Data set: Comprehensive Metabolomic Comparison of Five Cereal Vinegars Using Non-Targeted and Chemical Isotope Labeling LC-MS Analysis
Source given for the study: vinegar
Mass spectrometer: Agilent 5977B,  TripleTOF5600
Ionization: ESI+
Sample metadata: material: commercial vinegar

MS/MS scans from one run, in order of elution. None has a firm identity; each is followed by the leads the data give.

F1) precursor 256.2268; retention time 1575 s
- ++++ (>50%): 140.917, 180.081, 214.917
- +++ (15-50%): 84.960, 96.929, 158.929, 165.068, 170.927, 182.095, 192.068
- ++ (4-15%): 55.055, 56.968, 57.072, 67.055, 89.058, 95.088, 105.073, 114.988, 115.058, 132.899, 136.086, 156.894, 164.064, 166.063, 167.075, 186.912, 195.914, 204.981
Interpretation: Best ion formula, uncertain: C15H30NO2+. This scan alone may not settle the call. Much of the strong signal is not assigned to this ion.

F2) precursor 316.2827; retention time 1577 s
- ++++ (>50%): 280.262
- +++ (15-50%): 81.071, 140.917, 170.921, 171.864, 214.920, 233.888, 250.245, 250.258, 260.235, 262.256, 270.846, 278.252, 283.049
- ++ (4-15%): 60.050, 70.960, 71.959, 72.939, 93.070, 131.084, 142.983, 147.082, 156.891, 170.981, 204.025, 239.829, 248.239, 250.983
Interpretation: Best ion formula, uncertain: C18H38NO3+. This scan alone may not settle the call. Much of the strong signal is not assigned to this ion.

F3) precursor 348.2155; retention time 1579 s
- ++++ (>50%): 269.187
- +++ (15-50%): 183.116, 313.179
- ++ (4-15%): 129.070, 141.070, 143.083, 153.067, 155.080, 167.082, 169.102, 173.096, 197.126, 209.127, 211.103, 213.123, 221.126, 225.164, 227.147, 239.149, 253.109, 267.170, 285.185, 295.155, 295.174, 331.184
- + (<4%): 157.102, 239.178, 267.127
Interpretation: Best ion formula, uncertain: C20H30NO4+.

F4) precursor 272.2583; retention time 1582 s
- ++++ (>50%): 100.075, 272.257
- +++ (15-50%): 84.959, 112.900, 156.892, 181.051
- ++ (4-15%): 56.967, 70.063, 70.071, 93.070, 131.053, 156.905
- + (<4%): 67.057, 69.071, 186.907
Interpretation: C16H34NO2+; most likely C16H33NO2 as [M+H]+. No structure assigned.

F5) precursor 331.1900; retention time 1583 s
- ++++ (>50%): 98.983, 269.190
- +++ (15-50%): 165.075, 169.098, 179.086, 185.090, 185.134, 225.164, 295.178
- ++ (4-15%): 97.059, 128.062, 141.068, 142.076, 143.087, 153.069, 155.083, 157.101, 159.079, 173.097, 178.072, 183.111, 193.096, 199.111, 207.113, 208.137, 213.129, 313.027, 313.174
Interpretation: C20H27O4+; most likely C20H26O4 as [M+H]+. No structure assigned.

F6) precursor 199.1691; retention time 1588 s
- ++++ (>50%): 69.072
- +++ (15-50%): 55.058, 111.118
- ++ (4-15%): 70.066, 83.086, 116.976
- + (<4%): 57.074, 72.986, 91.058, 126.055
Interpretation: Ion formula C12H23O2+; adduct and structure open. This scan alone may not settle the call. Much of the strong signal is not assigned to this ion.

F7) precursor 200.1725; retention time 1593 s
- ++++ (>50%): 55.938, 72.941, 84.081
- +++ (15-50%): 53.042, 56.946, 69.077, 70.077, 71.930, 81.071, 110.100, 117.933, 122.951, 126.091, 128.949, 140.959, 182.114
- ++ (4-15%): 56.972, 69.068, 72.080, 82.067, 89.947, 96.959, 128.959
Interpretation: No confident formula. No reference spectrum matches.

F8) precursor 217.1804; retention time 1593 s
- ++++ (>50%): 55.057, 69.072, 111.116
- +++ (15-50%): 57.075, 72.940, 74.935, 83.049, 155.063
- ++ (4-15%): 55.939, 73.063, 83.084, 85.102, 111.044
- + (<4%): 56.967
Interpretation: Ion formula C12H25O3+; adduct and structure open. This scan alone may not settle the call. Much of the strong signal is not assigned to this ion.

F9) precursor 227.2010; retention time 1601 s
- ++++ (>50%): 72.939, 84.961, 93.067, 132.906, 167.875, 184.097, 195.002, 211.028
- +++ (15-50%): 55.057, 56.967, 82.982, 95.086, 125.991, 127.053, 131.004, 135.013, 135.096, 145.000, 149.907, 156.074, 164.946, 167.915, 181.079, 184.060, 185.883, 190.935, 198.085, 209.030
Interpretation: Fragments with one fitting formula: 95.086 C7H11+. No confident formula. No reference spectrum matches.

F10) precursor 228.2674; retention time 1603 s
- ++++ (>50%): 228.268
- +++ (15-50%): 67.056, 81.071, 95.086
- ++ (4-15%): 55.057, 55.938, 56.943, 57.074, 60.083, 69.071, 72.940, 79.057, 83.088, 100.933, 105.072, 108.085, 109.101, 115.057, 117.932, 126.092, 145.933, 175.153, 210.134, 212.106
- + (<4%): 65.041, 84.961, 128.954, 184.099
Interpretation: Best ion formula, uncertain: C15H34N+. This scan alone may not settle the call.

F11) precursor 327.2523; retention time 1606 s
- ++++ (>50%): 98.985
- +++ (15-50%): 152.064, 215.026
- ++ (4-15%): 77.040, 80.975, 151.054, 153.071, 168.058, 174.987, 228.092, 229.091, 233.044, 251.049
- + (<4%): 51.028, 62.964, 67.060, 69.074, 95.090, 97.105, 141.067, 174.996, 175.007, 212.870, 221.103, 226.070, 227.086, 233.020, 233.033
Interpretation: Best ion formula, uncertain: C19H35O4+. The call may need more than this one scan.

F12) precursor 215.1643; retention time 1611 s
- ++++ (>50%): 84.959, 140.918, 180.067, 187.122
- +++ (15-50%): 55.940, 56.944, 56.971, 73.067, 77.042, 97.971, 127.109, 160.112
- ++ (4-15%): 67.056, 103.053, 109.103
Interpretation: Best ion formula, uncertain: C12H23O3+. The call may need more than this one scan. Much of the strong signal is not assigned to this ion.

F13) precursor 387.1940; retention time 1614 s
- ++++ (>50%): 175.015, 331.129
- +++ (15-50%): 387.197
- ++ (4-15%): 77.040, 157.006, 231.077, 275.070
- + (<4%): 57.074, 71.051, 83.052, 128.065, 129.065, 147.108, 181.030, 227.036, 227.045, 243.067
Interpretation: Best ion formula, uncertain: C21H27N2O5+.
Peak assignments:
  387.197: C21H27N2O5+ (precursor)
  331.129: C17H19N2O5+ (C4H8 lost)
  231.077: C12H11N2O3+

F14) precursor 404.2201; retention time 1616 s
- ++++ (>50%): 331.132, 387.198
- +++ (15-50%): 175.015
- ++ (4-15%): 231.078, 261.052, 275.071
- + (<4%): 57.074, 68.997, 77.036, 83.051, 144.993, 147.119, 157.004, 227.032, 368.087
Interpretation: Likely metal adduct ion.

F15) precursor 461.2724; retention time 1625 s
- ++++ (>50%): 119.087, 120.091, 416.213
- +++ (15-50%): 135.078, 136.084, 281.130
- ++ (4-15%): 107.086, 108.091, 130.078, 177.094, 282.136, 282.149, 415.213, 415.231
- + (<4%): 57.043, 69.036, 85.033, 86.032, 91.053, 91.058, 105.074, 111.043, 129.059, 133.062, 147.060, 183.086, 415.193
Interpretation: Neutral losses: C2H7N to 416.213. Fragments with one fitting formula: 119.087 C9H11+, 107.086 C8H11+. No confident formula. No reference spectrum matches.

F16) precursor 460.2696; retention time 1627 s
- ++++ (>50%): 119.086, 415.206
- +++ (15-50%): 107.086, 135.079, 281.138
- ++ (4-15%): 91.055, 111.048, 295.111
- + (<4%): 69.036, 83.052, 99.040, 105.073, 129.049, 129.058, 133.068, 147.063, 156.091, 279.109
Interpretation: Best ion formula, uncertain: C26H38NO6+. This scan alone may not settle the call.
Peak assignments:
  281.138: C15H21O5+
  119.086: C9H11+
  107.086: C8H11+
  91.055: C7H7+

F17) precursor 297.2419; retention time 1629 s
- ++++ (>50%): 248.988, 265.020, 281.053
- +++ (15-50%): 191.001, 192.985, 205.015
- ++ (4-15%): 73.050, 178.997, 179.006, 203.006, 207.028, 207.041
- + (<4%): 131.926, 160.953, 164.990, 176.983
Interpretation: Likely siloxane background ion.

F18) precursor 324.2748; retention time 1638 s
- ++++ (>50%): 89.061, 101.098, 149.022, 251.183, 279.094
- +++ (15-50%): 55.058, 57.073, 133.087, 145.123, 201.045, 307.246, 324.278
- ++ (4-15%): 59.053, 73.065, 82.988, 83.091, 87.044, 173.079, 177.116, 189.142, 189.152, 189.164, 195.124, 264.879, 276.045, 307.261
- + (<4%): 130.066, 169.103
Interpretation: Fragments with one fitting formula: 87.044 C4H7O2+, 73.065 C4H9O+. No confident formula. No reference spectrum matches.

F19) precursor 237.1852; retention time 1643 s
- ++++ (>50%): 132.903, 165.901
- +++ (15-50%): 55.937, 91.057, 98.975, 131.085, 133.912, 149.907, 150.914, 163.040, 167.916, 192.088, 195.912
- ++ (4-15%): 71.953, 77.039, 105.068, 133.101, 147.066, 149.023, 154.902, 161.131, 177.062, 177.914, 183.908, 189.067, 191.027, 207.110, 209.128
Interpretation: Best ion formula, uncertain: C15H25O2+. Much of the strong signal is not assigned to this ion.
